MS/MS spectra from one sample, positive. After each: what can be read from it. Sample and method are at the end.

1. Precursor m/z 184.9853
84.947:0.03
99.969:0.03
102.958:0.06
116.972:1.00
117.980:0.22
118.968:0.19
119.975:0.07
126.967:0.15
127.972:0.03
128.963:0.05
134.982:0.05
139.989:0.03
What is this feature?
Reads as inorganic or metal-containing ion. Confidence 0.80. Retention time: 11.9 min.

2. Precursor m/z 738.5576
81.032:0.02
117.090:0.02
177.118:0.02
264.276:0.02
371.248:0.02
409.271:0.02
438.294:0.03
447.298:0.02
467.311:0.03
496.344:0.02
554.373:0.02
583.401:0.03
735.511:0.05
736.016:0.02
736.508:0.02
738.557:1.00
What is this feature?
Tentative composition C40H77NNaO9+. Likely class: Sphingolipids. Another ion of the same compound would help confirm this. Confidence 0.90. Retention time: 9.8 min.
Peak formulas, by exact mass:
- 738.557 C40H77NNaO9+ precursor
- 554.373 C28H53NNaO8+
- 117.090 C6H13O2+

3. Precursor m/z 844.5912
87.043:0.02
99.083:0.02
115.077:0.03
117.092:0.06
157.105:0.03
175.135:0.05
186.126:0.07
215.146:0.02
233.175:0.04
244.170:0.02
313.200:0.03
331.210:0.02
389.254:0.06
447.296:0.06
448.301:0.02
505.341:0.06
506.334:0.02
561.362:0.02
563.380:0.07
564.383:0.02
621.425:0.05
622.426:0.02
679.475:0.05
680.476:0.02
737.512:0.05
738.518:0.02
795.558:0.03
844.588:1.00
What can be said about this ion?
By mass alone: 99.083 C6H11O+, 87.043 C4H7O2+. Formula: undetermined. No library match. Retention time: 10.1 min.

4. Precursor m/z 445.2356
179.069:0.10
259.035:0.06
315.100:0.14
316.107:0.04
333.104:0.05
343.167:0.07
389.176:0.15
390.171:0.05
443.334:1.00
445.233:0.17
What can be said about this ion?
Tentative composition C20H39NaO7P+. Much of the strong signal is not assigned to this ion. Retention time: 11.6 min.

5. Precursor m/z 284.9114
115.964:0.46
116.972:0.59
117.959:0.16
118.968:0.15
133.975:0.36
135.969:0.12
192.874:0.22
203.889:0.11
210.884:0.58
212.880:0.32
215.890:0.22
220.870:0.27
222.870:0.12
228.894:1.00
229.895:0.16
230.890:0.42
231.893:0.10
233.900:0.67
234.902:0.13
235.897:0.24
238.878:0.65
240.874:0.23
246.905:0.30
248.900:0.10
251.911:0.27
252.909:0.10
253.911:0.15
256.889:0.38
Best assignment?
Reads as inorganic or metal-containing ion. Confidence 0.80. Retention time: 11.9 min.

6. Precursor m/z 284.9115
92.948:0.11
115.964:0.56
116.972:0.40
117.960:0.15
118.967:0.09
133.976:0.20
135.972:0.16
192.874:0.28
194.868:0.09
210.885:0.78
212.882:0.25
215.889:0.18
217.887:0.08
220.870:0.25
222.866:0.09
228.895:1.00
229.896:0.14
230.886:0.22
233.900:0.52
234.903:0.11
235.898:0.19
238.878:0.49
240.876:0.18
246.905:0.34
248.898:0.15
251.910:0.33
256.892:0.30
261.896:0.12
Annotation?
Reads as inorganic or metal-containing ion. Confidence 0.80. Retention time: 11.8 min.

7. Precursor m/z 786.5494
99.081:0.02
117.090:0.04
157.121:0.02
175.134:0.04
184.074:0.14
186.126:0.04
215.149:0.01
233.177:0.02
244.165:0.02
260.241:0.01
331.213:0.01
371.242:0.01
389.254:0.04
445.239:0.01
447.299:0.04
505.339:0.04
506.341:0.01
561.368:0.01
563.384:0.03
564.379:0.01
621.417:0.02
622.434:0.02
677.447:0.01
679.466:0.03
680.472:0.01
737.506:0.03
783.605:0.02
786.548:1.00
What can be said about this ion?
Tentative composition C44H78NNaO7P+. Another ion of the same compound would help confirm this. Confidence 0.72. Retention time: 9.6 min.
Peak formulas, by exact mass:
- 786.548 C44H78NNaO7P+ precursor
- 622.434 C37H62NNaO3P+
- 447.299 C25H45NaO3P+
- 260.241 C18H30N+
- 233.177 C12H25O4+
- 186.126 C11H17NNa+
- 175.134 C9H19O3+
- 157.121 C9H17O2+
- 117.090 C6H13O2+
- 99.081 C6H11O+

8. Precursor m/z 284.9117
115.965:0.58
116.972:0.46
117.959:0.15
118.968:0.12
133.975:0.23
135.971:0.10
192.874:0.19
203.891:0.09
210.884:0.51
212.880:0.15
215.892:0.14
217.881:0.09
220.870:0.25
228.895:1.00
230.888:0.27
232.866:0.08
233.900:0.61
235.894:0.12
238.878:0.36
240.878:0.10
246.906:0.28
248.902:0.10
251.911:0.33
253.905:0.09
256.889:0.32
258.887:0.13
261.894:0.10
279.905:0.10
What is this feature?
Reads as inorganic or metal-containing ion. Confidence 0.80. Retention time: 11.3 min.

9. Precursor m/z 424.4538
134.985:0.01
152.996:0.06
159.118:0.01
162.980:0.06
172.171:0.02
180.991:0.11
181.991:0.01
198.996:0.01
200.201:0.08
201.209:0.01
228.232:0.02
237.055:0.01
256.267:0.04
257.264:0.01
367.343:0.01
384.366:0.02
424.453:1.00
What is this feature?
The ion is C28H58NO+. This scan alone may not settle the call. Retention time: 10.9 min.

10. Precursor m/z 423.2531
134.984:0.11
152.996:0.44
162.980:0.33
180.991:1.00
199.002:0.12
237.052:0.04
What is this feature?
Likely formula C20H39O7P ([M+H]+, ion C20H40O7P+). This scan alone may not settle the call. Confidence 0.84. Retention time: 10.4 min.
Peak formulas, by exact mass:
- 237.052 C8H14O6P+
- 180.991 C4H6O6P+
- 162.980 C4H4O5P+
- 152.996 C3H6O5P+
- 134.984 C3H4O4P+
Chance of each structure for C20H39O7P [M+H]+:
- 0.30 dibutyl 2-dibutoxyphosphorylbutanedioate, CCCCOC(=O)CC(C(=O)OCCCC)P(=O)(OCCCC)OCCCC
- 0.11 (1,4-dioctoxy-1,4-dioxobutan-2-yl)phosphonic acid, CCCCCCCCOC(=O)CC(C(=O)OCCCCCCCC)P(=O)(O)O
- 0.59 not listed

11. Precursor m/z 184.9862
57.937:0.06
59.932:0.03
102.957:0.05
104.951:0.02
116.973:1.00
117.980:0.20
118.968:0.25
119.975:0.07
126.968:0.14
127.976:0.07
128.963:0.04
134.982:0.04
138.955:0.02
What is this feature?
Reads as inorganic or metal-containing ion. Confidence 0.80. Retention time: 11.4 min.

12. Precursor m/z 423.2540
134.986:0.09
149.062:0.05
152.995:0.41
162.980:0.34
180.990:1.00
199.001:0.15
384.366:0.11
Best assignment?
[M+H]+ of C20H39O7P; best candidate, uncertain: dibutyl 2-dibutoxyphosphorylbutanedioate, CCCCOC(=O)CC(C(=O)OCCCC)P(=O)(OCCCC)OCCCC. This scan alone may not settle the call. Confidence 0.58. Retention time: 11.0 min.
Peak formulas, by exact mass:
- 180.990 C4H6O6P+
- 162.980 C4H4O5P+
- 152.995 C3H6O5P+
- 134.986 C3H4O4P+
Chance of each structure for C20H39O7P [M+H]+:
- 0.58 dibutyl 2-dibutoxyphosphorylbutanedioate, CCCCOC(=O)CC(C(=O)OCCCC)P(=O)(OCCCC)OCCCC
- 0.42 not listed

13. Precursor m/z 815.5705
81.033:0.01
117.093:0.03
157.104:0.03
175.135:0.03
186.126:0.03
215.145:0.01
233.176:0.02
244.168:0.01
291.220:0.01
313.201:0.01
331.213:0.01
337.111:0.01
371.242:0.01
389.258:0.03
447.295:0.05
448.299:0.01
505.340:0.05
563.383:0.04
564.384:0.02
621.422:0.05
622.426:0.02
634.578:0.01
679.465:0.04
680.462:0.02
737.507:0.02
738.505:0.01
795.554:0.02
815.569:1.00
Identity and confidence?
Tentative composition C46H81NaO8P+. Another ion of the same compound would help confirm this. Confidence 0.55. Retention time: 9.9 min.
Peak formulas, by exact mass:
- 815.569 C46H81NaO8P+ precursor
- 737.507 C40H75NaO8P+ loss of C6H6
- 505.340 C28H51NaO4P+
- 233.176 C12H25O4+
- 215.145 C15H19O+
- 175.135 C9H19O3+
- 117.093 C6H13O2+

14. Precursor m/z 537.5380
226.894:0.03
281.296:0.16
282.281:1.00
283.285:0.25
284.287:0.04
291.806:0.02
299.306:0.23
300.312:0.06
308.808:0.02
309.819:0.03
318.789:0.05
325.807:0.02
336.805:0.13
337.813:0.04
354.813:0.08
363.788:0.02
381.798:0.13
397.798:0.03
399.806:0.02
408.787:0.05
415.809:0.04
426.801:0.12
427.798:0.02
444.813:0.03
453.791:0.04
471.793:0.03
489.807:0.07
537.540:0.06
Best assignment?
Tentatively N-[2-(hexadecanoylamino)ethyl]hexadecanamide, CCCCCCCCCCCCCCCC(=O)NCCNC(=O)CCCCCCCCCCCCCCC or a related isomer (C34H68N2O2, [M+H]+). Likely class: Fatty Acyls. Confidence 0.66. Retention time: 11.3 min.
Peak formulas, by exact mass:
- 537.540 C34H69N2O2+ precursor
- 299.306 C18H39N2O+
- 282.281 C18H36NO+
- 281.296 C18H37N2+
Chance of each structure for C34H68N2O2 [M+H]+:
- 0.66 N-[2-(hexadecanoylamino)ethyl]hexadecanamide, CCCCCCCCCCCCCCCC(=O)NCCNC(=O)CCCCCCCCCCCCCCC
- 0.34 not listed

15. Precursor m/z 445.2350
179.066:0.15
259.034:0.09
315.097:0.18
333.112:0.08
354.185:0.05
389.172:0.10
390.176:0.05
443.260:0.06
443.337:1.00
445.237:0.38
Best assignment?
Tentative composition C20H39NaO7P+. Much of the strong signal is not assigned to this ion. Retention time: 11.4 min.

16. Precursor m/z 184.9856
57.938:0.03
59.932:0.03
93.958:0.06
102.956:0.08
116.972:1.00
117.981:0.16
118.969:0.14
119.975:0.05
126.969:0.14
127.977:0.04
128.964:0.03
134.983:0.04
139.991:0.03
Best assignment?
Reads as inorganic or metal-containing ion. Confidence 0.80. Retention time: 11.3 min.

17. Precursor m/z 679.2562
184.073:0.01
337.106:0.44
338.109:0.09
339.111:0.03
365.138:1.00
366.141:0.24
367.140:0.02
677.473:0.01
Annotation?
Tentative formulas, best first: C40H39O10+ 0.14. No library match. Retention time: 9.9 min.

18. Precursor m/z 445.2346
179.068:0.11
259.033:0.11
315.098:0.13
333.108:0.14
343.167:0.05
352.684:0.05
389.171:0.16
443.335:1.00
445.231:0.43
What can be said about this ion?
Tentative composition C20H39NaO7P+. Retention time: 11.5 min.

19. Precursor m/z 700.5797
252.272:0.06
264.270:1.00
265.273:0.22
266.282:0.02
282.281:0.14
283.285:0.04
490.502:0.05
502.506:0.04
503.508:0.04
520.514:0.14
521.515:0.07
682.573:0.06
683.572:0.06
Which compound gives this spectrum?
Tentatively the lipid HexCer 34:1;O2 (C40H77NO8, [M+H]+). Confidence 0.62. Retention time: 10.0 min.
Peak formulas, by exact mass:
- 682.573 C40H76NO7+ loss of H2O
- 520.514 C34H66NO2+
- 490.502 C33H64NO+
- 282.281 C18H36NO+
- 264.270 C18H34N+
- 252.272 C17H34N+

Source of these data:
Sample origin: Homo sapiens
Instrument: maXis
Preparation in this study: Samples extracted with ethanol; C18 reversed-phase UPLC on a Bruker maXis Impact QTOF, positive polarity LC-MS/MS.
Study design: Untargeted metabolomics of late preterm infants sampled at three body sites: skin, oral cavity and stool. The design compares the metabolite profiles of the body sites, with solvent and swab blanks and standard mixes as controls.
Method: C18 RP-UPLC maXis Impact positive mode
Material: feces
Clinical group: healthy late preterm infant
